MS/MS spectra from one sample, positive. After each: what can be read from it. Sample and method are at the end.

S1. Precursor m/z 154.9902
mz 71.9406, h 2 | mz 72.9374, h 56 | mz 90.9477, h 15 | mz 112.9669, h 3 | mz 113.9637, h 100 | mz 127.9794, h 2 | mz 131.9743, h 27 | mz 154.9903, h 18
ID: Likely inorganic or metal-containing ion. It comes off at 491 s.

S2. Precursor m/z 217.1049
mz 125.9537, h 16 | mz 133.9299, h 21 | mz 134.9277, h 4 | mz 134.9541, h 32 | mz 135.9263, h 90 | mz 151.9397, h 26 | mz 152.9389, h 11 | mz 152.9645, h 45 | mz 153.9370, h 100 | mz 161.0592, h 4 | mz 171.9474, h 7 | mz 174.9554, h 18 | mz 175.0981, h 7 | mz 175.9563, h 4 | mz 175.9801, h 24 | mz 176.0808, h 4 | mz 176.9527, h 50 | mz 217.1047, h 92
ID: Likely inorganic or metal-containing ion. It comes off at 491 s.

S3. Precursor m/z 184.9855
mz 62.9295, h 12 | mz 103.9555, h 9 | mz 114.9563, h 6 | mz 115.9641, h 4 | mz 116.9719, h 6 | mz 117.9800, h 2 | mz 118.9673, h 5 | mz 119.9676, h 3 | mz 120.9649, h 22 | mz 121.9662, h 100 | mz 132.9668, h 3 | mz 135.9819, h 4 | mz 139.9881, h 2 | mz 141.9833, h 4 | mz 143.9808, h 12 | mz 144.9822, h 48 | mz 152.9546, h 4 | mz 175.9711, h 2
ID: Likely inorganic or metal-containing ion. It comes off at 491 s.

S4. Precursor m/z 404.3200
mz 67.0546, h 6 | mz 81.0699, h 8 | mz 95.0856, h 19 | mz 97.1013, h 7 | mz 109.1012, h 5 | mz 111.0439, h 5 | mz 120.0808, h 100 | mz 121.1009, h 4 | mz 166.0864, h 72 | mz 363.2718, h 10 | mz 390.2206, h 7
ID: By mass alone: 120.0808 C8H10N+, 111.0439 C6H7O2+, 97.1013 C7H13+, 95.0856 C7H11+, 81.0699 C6H9+, 67.0546 C5H7+. Ranked ion formulas (unconfirmed): C22H46NO3S+, score 0.29. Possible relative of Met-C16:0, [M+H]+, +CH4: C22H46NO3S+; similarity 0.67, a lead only. It comes off at 491 s.

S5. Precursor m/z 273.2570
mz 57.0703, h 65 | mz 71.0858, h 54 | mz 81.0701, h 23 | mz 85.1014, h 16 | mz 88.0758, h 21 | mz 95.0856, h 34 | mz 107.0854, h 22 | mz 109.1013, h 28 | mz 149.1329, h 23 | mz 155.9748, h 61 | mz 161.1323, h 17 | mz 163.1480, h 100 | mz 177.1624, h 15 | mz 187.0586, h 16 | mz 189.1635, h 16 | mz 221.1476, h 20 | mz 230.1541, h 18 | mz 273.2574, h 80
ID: The ion is C20H33+. This scan alone may not settle the call. It comes off at 492 s.

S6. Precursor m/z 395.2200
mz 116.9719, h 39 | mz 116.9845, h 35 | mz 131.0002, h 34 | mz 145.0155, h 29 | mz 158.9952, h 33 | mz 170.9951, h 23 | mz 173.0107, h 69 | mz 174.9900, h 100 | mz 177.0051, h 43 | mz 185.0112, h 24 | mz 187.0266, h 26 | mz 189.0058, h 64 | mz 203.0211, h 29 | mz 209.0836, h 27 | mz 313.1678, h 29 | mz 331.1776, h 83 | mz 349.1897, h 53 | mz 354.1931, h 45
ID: Unassigned. It comes off at 494 s.

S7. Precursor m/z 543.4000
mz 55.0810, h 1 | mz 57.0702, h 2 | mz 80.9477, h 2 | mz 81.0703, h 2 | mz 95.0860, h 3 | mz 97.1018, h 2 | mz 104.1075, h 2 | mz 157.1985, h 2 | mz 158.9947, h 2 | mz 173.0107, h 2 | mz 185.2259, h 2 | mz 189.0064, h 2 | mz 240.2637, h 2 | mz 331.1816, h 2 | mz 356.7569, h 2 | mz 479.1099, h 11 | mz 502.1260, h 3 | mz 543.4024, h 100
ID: By mass alone: 104.1075 C5H14NO+, 97.1018 C7H13+, 95.0860 C7H11+, 81.0703 C6H9+, 57.0702 C4H9+. It comes off at 494 s.

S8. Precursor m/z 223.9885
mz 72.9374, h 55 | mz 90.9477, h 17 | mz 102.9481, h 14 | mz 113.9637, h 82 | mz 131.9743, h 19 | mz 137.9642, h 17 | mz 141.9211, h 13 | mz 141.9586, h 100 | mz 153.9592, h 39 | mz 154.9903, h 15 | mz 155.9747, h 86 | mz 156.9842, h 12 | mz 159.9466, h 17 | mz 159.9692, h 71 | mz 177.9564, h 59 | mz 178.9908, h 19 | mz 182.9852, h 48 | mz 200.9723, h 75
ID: Likely inorganic or metal-containing ion. It comes off at 495 s.

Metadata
Species: Mus musculus
Instrument: Q Exactive
Extract: methanol-water (4:1)
Treatment: control (no sleep deprivation)
Strain: C57BL/6N
Material: serum
Health: healthy
Method: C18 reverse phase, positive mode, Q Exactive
Study: ONR Primary - plasma
MassIVE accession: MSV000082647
